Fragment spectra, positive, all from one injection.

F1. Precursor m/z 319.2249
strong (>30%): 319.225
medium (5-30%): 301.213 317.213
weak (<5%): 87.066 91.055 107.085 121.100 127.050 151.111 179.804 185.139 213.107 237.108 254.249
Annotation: Tentative composition C20H31O3+. This scan alone may not settle the call. Observed at 265 s.

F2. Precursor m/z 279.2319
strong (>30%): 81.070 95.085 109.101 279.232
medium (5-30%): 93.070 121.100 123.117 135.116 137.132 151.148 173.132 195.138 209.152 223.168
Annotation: Likely the lipid FA 18:3 (C18H30O2, [M+H]+). Observed at 266 s.
Assigned peaks: 279.232 precursor; 195.138 C12H19O2+ (loss of C6H12); 151.148 C11H19+; 137.132 C10H17+; 135.116 C10H15+; 123.117 C9H15+; 121.100 C9H13+; 109.101 C8H13+; 95.085 C7H11+; 93.070 C7H9+; 81.070 C6H9+

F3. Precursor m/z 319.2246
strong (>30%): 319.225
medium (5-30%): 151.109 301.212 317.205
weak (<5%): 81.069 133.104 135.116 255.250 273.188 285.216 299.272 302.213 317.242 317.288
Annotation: Tentative composition C18H32NaO3+. Observed at 266 s.

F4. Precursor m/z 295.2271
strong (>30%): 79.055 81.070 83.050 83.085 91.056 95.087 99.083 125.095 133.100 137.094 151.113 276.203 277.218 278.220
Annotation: The ion is C18H31O3+. Observed at 266 s.

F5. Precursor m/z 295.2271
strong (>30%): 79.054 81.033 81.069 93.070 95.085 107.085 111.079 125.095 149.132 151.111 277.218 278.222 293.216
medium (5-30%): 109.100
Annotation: The ion is C18H31O3+. Observed at 268 s.
Assigned peaks: 151.111 C10H15O+; 149.132 C11H17+; 125.095 C8H13O+; 107.085 C8H11+; 95.085 C7H11+; 93.070 C7H9+; 81.069 C6H9+; 81.033 C5H5O+; 79.054 C6H7+

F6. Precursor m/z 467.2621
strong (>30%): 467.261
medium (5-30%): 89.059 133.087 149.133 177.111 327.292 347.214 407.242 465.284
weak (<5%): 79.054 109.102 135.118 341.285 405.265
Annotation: Tentative composition C23H40NaO8+. This scan alone may not settle the call. Observed at 268 s.

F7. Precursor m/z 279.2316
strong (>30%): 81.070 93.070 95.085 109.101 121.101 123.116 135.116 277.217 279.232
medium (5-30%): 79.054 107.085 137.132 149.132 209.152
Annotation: Likely the lipid FA 18:3 (C18H30O2, [M+H]+). Observed at 269 s.
Assigned peaks: 279.232 precursor; 209.152 C13H21O2+ (loss of C5H10); 149.132 C11H17+; 137.132 C10H17+; 135.116 C10H15+; 123.116 C9H15+; 121.101 C9H13+; 109.101 C8H13+; 107.085 C8H11+; 95.085 C7H11+; 93.070 C7H9+; 81.070 C6H9+; 79.054 C6H7+

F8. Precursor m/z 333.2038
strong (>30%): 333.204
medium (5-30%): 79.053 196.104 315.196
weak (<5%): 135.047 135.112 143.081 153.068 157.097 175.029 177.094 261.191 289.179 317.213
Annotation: The ion is C18H30NaO4+. This scan alone may not settle the call. Observed at 269 s.

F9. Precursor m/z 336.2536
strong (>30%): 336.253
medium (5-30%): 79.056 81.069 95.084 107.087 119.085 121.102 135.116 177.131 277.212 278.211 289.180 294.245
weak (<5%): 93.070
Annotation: The ion is C20H34NO3+. Observed at 270 s.

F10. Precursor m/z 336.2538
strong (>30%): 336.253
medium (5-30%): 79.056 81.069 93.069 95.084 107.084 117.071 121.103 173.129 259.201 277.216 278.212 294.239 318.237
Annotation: Ion C20H34NO3+, likely [M+H]+ of C20H33NO3; structure open. Observed at 271 s.

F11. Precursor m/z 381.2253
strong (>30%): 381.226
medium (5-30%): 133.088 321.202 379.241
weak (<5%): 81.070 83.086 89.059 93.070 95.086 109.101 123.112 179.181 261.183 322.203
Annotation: Tentative composition C19H34NaO6+. This scan alone may not settle the call. Observed at 272 s.

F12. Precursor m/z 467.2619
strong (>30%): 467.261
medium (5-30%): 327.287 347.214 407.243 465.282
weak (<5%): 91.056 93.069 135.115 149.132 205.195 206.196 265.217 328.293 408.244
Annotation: The ion is C23H40NaO8+. This scan alone may not settle the call. Observed at 274 s.

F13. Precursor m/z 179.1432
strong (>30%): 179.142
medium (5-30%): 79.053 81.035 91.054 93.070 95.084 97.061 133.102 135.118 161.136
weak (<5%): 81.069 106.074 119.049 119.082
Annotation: The ion is C12H19O+. May be an in-source fragment. Observed at 274 s.

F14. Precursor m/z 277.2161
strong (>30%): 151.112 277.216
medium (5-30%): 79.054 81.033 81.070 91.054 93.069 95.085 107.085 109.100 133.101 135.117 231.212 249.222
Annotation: The ion is C18H29O2+. Observed at 278 s.
Assigned peaks: 277.216 precursor; 151.112 C10H15O+; 135.117 C10H15+; 133.101 C10H13+; 109.100 C8H13+; 107.085 C8H11+; 95.085 C7H11+; 93.069 C7H9+; 91.054 C7H7+; 81.070 C6H9+; 81.033 C5H5O+; 79.054 C6H7+

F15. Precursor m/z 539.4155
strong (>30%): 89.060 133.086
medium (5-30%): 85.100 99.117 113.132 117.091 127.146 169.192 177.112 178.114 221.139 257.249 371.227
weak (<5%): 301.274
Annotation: Ion C28H59O9+, likely [M+H]+ of C28H58O9; structure open. Class: Organooxygen compounds. Observed at 282 s.
Assigned peaks: 371.227 C16H35O9+; 301.274 C18H37O3+; 177.112 C8H17O4+; 133.086 C6H13O3+; 117.091 C6H13O2+; 113.132 C8H17+; 99.117 C7H15+; 89.060 C4H9O2+; 85.100 C6H13+
Candidates for C28H58O9 [M+H]+, with the chance of each: Octaethylene glycol monododecyl ether, CCCCCCCCCCCCOCCOCCOCCOCCOCCOCCOCCOCCO, p=47%; CC(C)CC(C)CC(CC(C)C)OCCOCCOCCOCCOCCOCCOCCOCCO, p=5%; none of these, p=48%

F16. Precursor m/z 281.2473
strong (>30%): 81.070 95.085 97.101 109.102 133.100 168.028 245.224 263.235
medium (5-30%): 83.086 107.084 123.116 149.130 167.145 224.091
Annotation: The ion is C18H33O2+. Observed at 283 s.

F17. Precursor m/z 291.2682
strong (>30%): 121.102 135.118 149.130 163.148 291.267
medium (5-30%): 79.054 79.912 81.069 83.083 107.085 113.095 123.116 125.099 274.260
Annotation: The ion is C20H35O+. Observed at 283 s.

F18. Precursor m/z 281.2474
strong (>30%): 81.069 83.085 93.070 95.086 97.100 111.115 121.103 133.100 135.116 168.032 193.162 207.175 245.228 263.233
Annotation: The ion is C18H33O2+. This scan alone may not settle the call. Observed at 284 s.

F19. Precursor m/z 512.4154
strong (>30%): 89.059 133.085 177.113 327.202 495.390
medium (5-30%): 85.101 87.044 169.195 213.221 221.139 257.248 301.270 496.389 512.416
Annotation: [M+NH4]+ of C26H54O8; a weak lead is Dodecylheptaglycol, CCCCCCCCCCCCOCCOCCOCCOCCOCCOCCOCCO or something close to it. Class: Organooxygen compounds. Observed at 284 s.
Assigned peaks: 512.416 precursor; 495.390 C26H55O8+ (loss of NH3); 257.248 C16H33O2+; 213.221 C14H29O+; 177.113 C8H17O4+; 169.195 C12H25+; 133.085 C6H13O3+; 89.059 C4H9O2+; 87.044 C4H7O2+; 85.101 C6H13+
Candidates for C26H54O8 [M+NH4]+, with the chance of each: Dodecylheptaglycol, CCCCCCCCCCCCOCCOCCOCCOCCOCCOCCOCCO, p=68%; none of these, p=32%

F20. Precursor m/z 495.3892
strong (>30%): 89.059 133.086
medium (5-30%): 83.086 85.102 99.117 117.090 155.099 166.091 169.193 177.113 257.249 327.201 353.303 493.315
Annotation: [M+H]+ of C26H54O8; a weak lead is Dodecylheptaglycol, CCCCCCCCCCCCOCCOCCOCCOCCOCCOCCOCCO or something close to it. Class: Organooxygen compounds. Observed at 286 s.
Assigned peaks: 327.201 C14H31O8+; 133.086 C6H13O3+; 117.090 C6H13O2+; 99.117 C7H15+; 89.059 C4H9O2+; 85.102 C6H13+; 83.086 C6H11+
Candidates for C26H54O8 [M+H]+, with the chance of each: Dodecylheptaglycol, CCCCCCCCCCCCOCCOCCOCCOCCOCCOCCOCCO, p=38%; none of these, p=62%

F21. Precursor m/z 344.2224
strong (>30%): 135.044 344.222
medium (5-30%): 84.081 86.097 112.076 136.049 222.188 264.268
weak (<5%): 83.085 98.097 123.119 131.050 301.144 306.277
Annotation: [M+H]+ of C21H29NO3; a weak lead is Piperolein B, O=C(CCCCCCC=Cc1ccc2c(c1)OCO2)N1CCCCC1 or something close to it. This scan alone may not settle the call. Observed at 289 s.
Assigned peaks: 344.222 precursor; 135.044 C8H7O2+; 112.076 C6H10NO+; 98.097 C6H12N+; 86.097 C5H12N+; 84.081 C5H10N+
Candidates for C21H29NO3 [M+H]+, with the chance of each: Piperolein B, O=C(CCCCCCC=Cc1ccc2c(c1)OCO2)N1CCCCC1, p=38%; O=C(CCCCCCCC=Cc1ccc2c(c1)OCO2)N1CCCC1, p=6%; none of these, p=56%

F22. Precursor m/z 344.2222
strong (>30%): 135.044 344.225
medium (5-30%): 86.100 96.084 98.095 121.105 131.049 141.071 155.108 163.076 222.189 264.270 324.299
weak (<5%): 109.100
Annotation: Low-mass fragments fit 109.100 C8H13+. No formula scored well. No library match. Observed at 290 s.

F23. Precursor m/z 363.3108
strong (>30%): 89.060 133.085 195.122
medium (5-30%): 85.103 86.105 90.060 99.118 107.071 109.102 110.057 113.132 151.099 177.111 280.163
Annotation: [M+H]+ of C20H42O5; a weak lead is 3,6,9,12-Tetraoxatetracosan-1-ol, CCCCCCCCCCCCOCCOCCOCCOCCO or something close to it. Class: Organooxygen compounds. Observed at 297 s.
Assigned peaks: 195.122 C8H19O5+; 113.132 C8H17+; 109.102 C8H13+; 107.071 C4H11O3+
Candidates for C20H42O5 [M+H]+, with the chance of each: 3,6,9,12-Tetraoxatetracosan-1-ol, CCCCCCCCCCCCOCCOCCOCCOCCO, p=40%; none of these, p=60%

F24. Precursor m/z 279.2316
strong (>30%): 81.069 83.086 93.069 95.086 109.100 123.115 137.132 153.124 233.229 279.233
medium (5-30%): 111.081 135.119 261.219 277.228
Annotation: Low-mass fragments fit 137.132 C10H17+, 111.081 C7H11O+, 93.069 C7H9+, 81.069 C6H9+. No formula scored well. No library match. Observed at 297 s.

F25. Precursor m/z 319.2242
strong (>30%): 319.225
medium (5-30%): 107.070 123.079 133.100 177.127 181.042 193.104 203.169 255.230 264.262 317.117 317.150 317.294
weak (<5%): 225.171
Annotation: The ion is C18H32NaO3+. Another ion of the same compound would help confirm this. Observed at 297 s.

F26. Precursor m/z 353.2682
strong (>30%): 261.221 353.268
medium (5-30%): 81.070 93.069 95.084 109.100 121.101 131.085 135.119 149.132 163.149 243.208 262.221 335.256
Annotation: A weak lead: MG 18:3, C21H36O4, [M+H]+. Observed at 299 s.
Assigned peaks: 353.268 precursor; 335.256 C21H35O3+ (loss of H2O); 261.221 C18H29O+ (loss of C3H8O3); 163.149 C12H19+; 149.132 C11H17+; 131.085 C10H11+; 121.101 C9H13+; 109.100 C8H13+; 95.084 C7H11+; 93.069 C7H9+; 81.070 C6H9+

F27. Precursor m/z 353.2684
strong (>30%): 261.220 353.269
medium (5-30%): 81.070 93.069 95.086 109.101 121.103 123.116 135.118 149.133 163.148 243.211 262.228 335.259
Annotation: A weak lead: MG 18:3, C21H36O4, [M+H]+. Observed at 301 s.
Assigned peaks: 353.269 precursor; 335.259 C21H35O3+ (loss of H2O); 262.228 C18H30O+•; 261.220 C18H29O+ (loss of C3H8O3); 243.211 C18H27+; 163.148 C12H19+; 123.116 C9H15+; 109.101 C8H13+; 95.086 C7H11+; 93.069 C7H9+; 81.070 C6H9+

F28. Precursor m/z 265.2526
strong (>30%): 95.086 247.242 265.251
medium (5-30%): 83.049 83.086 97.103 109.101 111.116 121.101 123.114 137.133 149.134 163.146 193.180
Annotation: The ion is C18H33O+. This scan alone may not settle the call. Observed at 303 s.
Assigned peaks: 265.251 precursor; 247.242 C18H31+ (loss of H2O); 137.133 C10H17+; 121.101 C9H13+; 111.116 C8H15+; 109.101 C8H13+; 83.086 C6H11+; 83.049 C5H7O+

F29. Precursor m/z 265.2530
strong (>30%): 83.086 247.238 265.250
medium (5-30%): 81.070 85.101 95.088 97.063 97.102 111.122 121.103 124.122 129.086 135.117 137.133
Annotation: Low-mass fragments fit 135.117 C10H15+, 97.102 C7H13+, 85.101 C6H13+, 83.086 C6H11+, 81.070 C6H9+. No formula scored well. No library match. Observed at 303 s.

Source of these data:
Organism: Homo sapiens
MS platform: maXis
This injection: material: feces (swab extract); extract: 90% ethanol; method: RP C18 LC-MS/MS positive, maXis qTOF
Data set: AMG 500 antibiotics 09222016
